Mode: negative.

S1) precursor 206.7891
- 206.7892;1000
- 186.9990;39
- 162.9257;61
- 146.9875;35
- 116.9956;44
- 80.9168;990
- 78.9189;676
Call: Reads as inorganic or metal-containing ion. Observed at 4.2 min. Collision energy 57.

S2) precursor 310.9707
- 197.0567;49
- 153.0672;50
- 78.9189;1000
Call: Reads as inorganic or metal-containing ion. Observed at 4.2 min. Collision energy 57.

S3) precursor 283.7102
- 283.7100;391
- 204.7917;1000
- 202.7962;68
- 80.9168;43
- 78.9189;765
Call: Reads as inorganic or metal-containing ion. Observed at 4.2 min. Collision energy 57.

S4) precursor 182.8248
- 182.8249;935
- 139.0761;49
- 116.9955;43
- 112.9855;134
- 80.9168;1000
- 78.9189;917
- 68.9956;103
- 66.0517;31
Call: Reads as inorganic or metal-containing ion. Observed at 4.2 min. Collision energy 57.

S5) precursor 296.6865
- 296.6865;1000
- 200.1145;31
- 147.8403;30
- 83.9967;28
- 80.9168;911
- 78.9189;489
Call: Reads as inorganic or metal-containing ion. Observed at 4.2 min. Collision energy 57.

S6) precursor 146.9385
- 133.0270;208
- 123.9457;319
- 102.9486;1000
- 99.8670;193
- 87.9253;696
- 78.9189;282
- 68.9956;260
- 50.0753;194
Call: Reads as inorganic or metal-containing ion. Observed at 4.2 min. Collision energy 57.

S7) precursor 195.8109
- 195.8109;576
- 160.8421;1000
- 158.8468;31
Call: Reads as inorganic or metal-containing ion. This scan alone may not settle the call. Observed at 4.2 min. Collision energy 57.

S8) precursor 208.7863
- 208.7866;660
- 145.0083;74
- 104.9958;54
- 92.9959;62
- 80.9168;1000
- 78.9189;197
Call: Reads as inorganic or metal-containing ion. Observed at 4.2 min. Collision energy 57.

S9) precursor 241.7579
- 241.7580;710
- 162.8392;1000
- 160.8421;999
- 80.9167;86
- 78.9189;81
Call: Reads as inorganic or metal-containing ion. Observed at 4.2 min. Collision energy 57.

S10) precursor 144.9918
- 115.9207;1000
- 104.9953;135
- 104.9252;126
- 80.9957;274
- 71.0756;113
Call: Best ion formula, uncertain: C3HF4O2-. This scan alone may not settle the call. Much of the strong signal is not assigned to this ion. The spectrum may be mixed. Observed at 4.2 min. Collision energy 57.

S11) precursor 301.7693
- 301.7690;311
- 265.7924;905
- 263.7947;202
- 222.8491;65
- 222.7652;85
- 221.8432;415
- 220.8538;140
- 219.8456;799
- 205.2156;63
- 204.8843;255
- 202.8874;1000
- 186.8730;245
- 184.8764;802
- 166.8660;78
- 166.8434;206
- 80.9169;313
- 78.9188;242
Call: Reads as inorganic or metal-containing ion. Observed at 4.2 min. Collision energy 57.

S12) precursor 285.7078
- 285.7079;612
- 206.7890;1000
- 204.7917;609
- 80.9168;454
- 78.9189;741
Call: Reads as inorganic or metal-containing ion. Observed at 4.2 min. Collision energy 57.

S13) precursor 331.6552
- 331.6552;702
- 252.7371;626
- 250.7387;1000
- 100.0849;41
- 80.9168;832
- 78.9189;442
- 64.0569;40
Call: Reads as inorganic or metal-containing ion. Observed at 4.2 min. Collision energy 57.

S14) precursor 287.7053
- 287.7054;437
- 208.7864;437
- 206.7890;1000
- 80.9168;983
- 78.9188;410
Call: Reads as inorganic or metal-containing ion. Observed at 4.2 min. Collision energy 57.

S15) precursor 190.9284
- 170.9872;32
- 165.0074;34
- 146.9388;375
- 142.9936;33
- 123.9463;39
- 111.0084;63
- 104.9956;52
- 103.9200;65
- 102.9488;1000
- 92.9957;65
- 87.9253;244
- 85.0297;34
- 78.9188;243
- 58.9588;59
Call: Reads as inorganic or metal-containing ion. Observed at 4.2 min. Collision energy 57.

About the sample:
Source: Homo sapiens
MS platform: Thermo Q Exactive HF hybrid Orbitrap
Preparation in this study: Cells washed in PBS, scraped, extracted in ice-cold methanol with internal lipid standards; HILIC metabolomics and lipidomics on Q Exactive HF, positive and negative mode separately, full MS-ddMS2.
Material: A549 cells
Time: 4 days
Treatment: mock infection (DMEM only)
Strain: A549
Run details: genotype: Human
Title: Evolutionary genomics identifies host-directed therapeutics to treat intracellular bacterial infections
